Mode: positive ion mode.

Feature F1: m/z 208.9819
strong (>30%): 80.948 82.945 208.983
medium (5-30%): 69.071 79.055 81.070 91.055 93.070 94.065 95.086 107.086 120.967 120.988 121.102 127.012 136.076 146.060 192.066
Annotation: Ion formula C3H7NaO7P+; adduct and structure open. This ion alone may not settle the call. Some main peaks are unassigned, so the spectrum may be mixed. RT = 0.4 min

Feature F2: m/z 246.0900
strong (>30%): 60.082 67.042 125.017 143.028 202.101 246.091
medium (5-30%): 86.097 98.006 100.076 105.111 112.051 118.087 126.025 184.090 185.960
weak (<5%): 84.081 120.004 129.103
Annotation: [M]+ of C9H16N3O3S; a weak lead is C[N+](C)(C)C(Cc1cnc(SO)[nH]1)C(=O)O or something close to it. Class: Carboxylic acids and derivatives. Confidence 0.51. RT = 0.4 min.
Structure candidates, most likely first: C[N+](C)(C)C(C(=O)[O-])C(O)c1c[nH]c(=S)[nH]1 as [M+H]+, p=27%; C[N+](C)(C)C(Cc1cnc(SO)[nH]1)C(=O)O as [M]+, p=21%; none of these, p=52%

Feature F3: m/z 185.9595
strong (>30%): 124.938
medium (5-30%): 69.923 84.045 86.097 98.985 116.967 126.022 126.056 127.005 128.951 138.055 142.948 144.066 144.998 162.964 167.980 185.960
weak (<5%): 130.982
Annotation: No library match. No confident formula. RT = 0.4 min

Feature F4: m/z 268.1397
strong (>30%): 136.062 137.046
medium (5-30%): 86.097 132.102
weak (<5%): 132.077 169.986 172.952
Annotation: Likely formula C11H17N5O3 ([M+H]+, ion C11H18N5O3+). Class: Carboxylic acids and derivatives. Confidence 0.89. RT = 0.4 min

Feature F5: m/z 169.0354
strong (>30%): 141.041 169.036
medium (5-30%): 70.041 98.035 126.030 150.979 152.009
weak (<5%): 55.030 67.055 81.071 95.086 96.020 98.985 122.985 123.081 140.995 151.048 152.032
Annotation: Likely Uric acid, O=c1[nH]c(=O)c2[nH]c(O)nc2[nH]1 (C5H4N4O3, [M+H]+). Class: Imidazopyrimidines. Confidence 0.87. RT = 0.4 min.
Structure candidates for C5H4N4O3 [M+H]+, most likely first: Uric acid, O=c1[nH]c(=O)c2[nH]c(O)nc2[nH]1, p=87%; 2,4-dihydro-1H-pyrazolo[4,3-d]pyrimidine-3,5,7-trione, O=c1[nH]c(=O)c2[nH][nH]c(=O)c2[nH]1, p=4%; none of these, p=9%

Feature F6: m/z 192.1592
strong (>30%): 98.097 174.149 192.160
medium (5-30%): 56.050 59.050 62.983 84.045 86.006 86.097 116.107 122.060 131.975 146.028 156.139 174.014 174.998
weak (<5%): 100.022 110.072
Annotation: Likely Triisopropanolamine, CC(O)CN(CC(C)O)CC(C)O (C9H21NO3, [M+H]+). Class: Organonitrogen compounds. Confidence 0.82. RT = 0.4 min.
Structure candidates for C9H21NO3 [M+H]+, most likely first: Triisopropanolamine, CC(O)CN(CC(C)O)CC(C)O, p=82%; none of these, p=18%

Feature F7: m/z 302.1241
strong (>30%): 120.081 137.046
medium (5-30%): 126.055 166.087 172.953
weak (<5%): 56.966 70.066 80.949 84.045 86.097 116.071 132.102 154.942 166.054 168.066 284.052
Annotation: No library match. Candidate ion formulas, none certain: C14H24NO2S2+, score 0.16. By mass alone: 120.081 C8H10N+. RT = 0.4 min

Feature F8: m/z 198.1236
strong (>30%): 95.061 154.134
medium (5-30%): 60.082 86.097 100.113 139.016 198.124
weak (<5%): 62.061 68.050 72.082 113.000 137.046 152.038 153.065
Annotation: [M+H]+ of C9H15N3O2; best candidate, uncertain: Hercynine, C[N+](C)(C)C(Cc1cnc[nH]1)C(=O)[O-]. Class: Carboxylic acids and derivatives. Confidence 0.69. RT = 0.4 min.
Structure candidates for C9H15N3O2 [M+H]+, most likely first: Hercynine, C[N+](C)(C)C(Cc1cnc[nH]1)C(=O)[O-], p=69%; none of these, p=31%

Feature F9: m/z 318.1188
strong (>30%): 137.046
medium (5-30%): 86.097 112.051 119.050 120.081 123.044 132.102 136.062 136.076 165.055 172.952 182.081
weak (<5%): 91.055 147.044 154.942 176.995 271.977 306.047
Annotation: Ion formula probably C13H20NO8+. May be an in-source fragment. Confidence 0.73. RT = 0.5 min

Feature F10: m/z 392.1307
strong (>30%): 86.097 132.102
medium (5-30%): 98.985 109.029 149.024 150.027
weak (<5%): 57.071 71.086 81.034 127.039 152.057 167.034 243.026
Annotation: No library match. No confident formula. By mass alone: 109.029 C6H5O2+, 86.097 C5H12N+. RT = 0.5 min

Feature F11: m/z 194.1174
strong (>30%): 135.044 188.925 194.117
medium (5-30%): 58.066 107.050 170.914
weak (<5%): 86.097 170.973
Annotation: [M]+ of C11H16NO2; a weak lead is (4-carboxyphenyl)methyl-trimethylazanium, C[N+](C)(C)Cc1ccc(C(=O)O)cc1 or something close to it. Class: Benzene and substituted derivatives. Confidence 0.51. RT = 0.5 min.
Structure candidates for C11H16NO2 [M]+, most likely first: (4-carboxyphenyl)methyl-trimethylazanium, C[N+](C)(C)Cc1ccc(C(=O)O)cc1, p=46%; (3-carboxyphenyl)methyl-trimethylazanium, C[N+](C)(C)Cc1cccc(C(=O)O)c1, p=3%; none of these, p=51%

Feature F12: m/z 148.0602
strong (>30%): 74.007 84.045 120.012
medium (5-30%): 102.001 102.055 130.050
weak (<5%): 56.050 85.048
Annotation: Likely glutamic acid, NC(CCC(=O)O)C(=O)O (C5H9NO4, [M+H]+). Class: Carboxylic acids and derivatives. Confidence 0.81. RT = 0.5 min.
Structure candidates for C5H9NO4 [M+H]+, most likely first: glutamic acid, NC(CCC(=O)O)C(=O)O, p=81%; 2-hydroxyglutaramic acid, NC(=O)CCC(O)C(=O)O, p=4%; none of these, p=15%

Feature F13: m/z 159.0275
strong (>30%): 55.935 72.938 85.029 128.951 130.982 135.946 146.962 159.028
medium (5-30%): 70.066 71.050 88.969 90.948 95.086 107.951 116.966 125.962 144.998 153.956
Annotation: Reads as inorganic or metal-containing ion. This scan alone may not settle the call. Confidence 0.78. RT = 0.5 min

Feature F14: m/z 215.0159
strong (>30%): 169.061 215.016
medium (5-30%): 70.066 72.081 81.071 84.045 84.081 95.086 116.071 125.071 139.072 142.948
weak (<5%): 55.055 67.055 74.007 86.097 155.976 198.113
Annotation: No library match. No confident formula. RT = 0.5 min

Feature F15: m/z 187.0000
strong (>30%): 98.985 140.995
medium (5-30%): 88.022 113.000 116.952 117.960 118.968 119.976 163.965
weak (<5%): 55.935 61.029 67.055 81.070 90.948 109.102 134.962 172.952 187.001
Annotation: [M+H]+ of C3H7O7P; best candidate, uncertain: 3-phosphoglyceric acid, O=C(O)C(O)COP(=O)(O)O. Class: Organooxygen compounds. Confidence 0.57. RT = 0.5 min.
Structure candidates for C3H7O7P [M+H]+, most likely first: 3-phosphoglyceric acid, O=C(O)C(O)COP(=O)(O)O, p=57%; 2-phosphoglyceric acid, O=C(O)C(CO)OP(=O)(O)O, p=15%; none of these, p=28%

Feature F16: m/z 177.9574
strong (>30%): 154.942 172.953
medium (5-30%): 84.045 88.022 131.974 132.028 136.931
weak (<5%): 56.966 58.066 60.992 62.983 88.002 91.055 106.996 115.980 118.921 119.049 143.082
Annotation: Reads as inorganic or metal-containing ion. Confidence 0.80. RT = 0.5 min

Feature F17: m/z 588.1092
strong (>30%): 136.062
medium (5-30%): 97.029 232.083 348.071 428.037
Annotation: [M+H]+ of C17H27N5O14P2; probably CCOC1OC(COP(=O)(O)OP(=O)(O)OCC2OC(n3cnc4c(N)ncnc43)C(O)C2O)C(O)C1O or a near isomer. Class: Purine nucleotides. Confidence 0.70. RT = 0.5 min.
Structure candidates for C17H27N5O14P2 [M+H]+, most likely first: CCOC1OC(COP(=O)(O)OP(=O)(O)OCC2OC(n3cnc4c(N)ncnc43)C(O)C2O)C(O)C1O, p=70%; none of these, p=30%

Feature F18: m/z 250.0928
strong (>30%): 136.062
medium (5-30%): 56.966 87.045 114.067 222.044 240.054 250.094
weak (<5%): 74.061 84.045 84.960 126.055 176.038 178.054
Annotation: Ion formula probably C10H12N5O3+. This ion alone may not settle the call. Confidence 0.90. RT = 0.5 min

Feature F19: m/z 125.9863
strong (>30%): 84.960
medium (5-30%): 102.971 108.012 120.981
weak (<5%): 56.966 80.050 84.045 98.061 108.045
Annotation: Probably not a sample metabolite as such: calcium adduct ion, CaC3H4NO2+. Confidence 0.65. RT = 0.5 min

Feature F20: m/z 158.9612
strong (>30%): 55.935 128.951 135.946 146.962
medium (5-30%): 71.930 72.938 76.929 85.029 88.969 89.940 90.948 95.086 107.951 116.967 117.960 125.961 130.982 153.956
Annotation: Reads as inorganic or metal-containing ion. Confidence 0.80. RT = 0.5 min

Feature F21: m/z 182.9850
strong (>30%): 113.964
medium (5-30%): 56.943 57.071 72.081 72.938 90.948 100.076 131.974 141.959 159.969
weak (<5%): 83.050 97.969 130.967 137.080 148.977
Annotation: Probably not a sample metabolite as such: iron adduct ion, FeC5H7N2O2+. Confidence 0.82. RT = 0.6 min

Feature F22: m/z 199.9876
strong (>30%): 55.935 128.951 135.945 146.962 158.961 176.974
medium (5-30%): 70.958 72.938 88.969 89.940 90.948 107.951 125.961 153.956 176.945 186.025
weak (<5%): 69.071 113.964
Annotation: Reads as inorganic or metal-containing ion. Confidence 0.80. RT = 0.6 min

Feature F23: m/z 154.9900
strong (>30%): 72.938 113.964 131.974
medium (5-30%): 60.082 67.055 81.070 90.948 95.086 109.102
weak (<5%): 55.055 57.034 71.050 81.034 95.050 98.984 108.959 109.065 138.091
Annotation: Reads as inorganic or metal-containing ion. Confidence 0.80. RT = 0.6 min

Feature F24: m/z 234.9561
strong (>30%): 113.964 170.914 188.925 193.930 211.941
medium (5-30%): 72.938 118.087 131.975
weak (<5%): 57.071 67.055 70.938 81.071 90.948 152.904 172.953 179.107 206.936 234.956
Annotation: Reads as inorganic or metal-containing ion. Confidence 0.80. RT = 0.6 min

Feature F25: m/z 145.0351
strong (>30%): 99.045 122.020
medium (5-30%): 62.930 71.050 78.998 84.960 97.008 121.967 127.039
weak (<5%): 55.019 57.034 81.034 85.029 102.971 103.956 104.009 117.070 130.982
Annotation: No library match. No confident formula. RT = 0.6 min

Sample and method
Organism or sample type: Mus musculus
MS platform: Q Exactive Plus
Method: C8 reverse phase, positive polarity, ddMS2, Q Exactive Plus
Health: healthy
Latitude and longitude as deposited: 35.19 N, 97.44 W
Material: lung tissue
Extract: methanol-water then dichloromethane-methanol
Treatment: uninfected control
Data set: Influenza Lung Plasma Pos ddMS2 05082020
